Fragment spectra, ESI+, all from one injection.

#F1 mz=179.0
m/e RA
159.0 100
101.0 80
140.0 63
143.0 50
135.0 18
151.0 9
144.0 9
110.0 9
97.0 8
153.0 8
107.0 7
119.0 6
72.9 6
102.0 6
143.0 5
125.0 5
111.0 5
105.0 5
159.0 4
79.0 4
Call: Ion formula probably C4H12NaO2S2+. A better scan would help confirm this. It comes off at 1.4 min.

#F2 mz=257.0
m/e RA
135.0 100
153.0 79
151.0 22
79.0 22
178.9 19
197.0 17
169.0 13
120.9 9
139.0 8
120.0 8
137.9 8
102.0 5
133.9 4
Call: Likely inorganic or metal-containing ion. It comes off at 1.9 min.

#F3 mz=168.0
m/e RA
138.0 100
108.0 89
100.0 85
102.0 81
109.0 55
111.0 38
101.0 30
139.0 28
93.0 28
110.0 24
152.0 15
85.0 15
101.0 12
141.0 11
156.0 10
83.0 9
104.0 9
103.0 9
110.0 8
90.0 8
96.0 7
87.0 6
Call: Likely magnesium adduct ion: MgC5H8N2OS+. It comes off at 1.7 min.

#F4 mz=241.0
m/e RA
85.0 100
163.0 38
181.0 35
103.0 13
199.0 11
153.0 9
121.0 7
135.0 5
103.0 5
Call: Likely inorganic or metal-containing ion. It comes off at 1.4 min.

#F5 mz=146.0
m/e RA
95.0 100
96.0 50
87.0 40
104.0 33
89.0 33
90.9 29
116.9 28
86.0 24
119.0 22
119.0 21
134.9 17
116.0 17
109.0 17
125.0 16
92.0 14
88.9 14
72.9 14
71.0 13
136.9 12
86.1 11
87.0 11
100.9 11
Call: Likely inorganic or metal-containing ion. A better scan would help confirm this. It comes off at 1.6 min.

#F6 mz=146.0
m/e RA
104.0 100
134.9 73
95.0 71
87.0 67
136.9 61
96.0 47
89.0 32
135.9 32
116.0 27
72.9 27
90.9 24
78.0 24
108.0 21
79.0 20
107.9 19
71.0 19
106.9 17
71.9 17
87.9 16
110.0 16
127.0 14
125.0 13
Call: Likely inorganic or metal-containing ion. A better scan would help confirm this. It comes off at 1.8 min.

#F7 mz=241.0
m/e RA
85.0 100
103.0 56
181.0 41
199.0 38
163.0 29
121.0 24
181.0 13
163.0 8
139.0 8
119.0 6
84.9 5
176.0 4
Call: Likely inorganic or metal-containing ion. It comes off at 1.7 min.

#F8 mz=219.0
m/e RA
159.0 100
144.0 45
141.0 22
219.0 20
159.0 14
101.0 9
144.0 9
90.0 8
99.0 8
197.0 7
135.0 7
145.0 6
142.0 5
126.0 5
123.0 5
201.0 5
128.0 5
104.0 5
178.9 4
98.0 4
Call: Likely inorganic or metal-containing ion. A better scan would help confirm this. It comes off at 1.4 min.

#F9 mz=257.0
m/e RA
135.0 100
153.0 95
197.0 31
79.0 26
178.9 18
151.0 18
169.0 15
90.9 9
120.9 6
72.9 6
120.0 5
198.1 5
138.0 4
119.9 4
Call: Likely inorganic or metal-containing ion. It comes off at 1.9 min.

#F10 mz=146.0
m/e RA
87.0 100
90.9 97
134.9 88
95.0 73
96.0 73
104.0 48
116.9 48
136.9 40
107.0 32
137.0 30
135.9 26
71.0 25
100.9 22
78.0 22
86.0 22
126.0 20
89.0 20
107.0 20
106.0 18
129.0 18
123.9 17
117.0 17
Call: Likely inorganic or metal-containing ion. A better scan would help confirm this. It comes off at 1.8 min.

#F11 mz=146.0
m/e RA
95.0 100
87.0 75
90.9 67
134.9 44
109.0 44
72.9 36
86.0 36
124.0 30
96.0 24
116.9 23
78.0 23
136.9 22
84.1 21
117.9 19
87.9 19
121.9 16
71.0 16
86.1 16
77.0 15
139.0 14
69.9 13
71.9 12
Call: Likely inorganic or metal-containing ion. A better scan would help confirm this. It comes off at 2.0 min.

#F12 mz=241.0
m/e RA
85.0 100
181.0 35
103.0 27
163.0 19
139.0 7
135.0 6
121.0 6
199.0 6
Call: Likely inorganic or metal-containing ion. It comes off at 1.4 min.

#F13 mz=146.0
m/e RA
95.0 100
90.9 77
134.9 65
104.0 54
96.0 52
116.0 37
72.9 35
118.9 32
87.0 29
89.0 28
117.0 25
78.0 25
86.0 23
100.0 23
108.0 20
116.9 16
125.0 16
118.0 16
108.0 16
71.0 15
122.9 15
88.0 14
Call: Likely inorganic or metal-containing ion. A better scan would help confirm this. It comes off at 1.8 min.

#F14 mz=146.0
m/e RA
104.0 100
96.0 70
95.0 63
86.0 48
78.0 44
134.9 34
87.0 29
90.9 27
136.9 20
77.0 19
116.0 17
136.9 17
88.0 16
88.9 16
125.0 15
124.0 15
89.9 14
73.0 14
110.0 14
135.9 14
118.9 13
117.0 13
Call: Likely inorganic or metal-containing ion. A better scan would help confirm this. It comes off at 1.5 min.

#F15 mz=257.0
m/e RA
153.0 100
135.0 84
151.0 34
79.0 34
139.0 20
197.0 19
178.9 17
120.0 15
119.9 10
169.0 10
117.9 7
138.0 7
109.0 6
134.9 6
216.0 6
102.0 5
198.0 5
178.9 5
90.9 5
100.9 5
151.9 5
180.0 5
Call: Likely inorganic or metal-containing ion. It comes off at 2.1 min.

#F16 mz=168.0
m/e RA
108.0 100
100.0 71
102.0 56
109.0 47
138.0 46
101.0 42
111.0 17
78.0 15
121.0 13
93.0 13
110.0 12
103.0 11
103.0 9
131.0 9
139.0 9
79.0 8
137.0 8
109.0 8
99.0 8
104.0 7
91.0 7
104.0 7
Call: Likely magnesium adduct ion: MgC5H8N2OS+. It comes off at 2.0 min.

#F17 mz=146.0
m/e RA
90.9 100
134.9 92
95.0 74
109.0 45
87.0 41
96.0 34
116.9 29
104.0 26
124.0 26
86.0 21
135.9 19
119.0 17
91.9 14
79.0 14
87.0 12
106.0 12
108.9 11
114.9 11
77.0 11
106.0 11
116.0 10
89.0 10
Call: Likely inorganic or metal-containing ion. A better scan would help confirm this. It comes off at 2.1 min.

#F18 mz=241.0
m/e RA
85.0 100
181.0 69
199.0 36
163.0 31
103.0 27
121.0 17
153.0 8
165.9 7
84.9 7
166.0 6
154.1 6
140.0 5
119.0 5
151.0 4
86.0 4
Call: Likely inorganic or metal-containing ion. It comes off at 1.9 min.

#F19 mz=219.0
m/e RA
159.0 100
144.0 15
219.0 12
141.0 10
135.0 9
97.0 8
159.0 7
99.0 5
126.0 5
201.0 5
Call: Likely inorganic or metal-containing ion. A better scan would help confirm this. It comes off at 1.5 min.

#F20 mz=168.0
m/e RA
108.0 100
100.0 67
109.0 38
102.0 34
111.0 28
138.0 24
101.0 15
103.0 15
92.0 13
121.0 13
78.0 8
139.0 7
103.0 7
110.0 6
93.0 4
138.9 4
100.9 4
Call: Likely magnesium adduct ion: MgC5H8N2OS+. It comes off at 1.8 min.

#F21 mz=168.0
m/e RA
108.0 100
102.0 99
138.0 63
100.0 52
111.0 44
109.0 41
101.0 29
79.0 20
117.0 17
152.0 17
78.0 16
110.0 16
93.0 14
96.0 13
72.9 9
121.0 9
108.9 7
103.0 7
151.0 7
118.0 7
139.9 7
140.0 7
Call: Likely magnesium adduct ion: MgC5H8N2OS+. It comes off at 1.5 min.

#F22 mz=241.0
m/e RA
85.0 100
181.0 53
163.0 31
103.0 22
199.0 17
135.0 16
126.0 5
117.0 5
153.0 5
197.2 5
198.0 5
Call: Likely inorganic or metal-containing ion. It comes off at 1.6 min.

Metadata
Instrument: Maxis II HD Bruker q-TOF
Run details: run type: standard
Title: NIH NPAC ACONN Natural Products 2179 Standards analyzed by untargeted LC-MS/MS in positive ion mode part 2
